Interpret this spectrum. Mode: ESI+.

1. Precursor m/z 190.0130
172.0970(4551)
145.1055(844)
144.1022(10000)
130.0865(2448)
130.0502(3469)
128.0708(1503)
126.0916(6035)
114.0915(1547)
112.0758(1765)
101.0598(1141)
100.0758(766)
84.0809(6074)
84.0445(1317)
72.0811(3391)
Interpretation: No confident match or formula. Retention 0.3 min.

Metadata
Organism or sample type: Homo sapiens
Instrument: Q Exactive
Study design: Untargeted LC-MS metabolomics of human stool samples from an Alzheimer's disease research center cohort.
Sample: material: stool
Title: U19 Stanford ADRC Samples
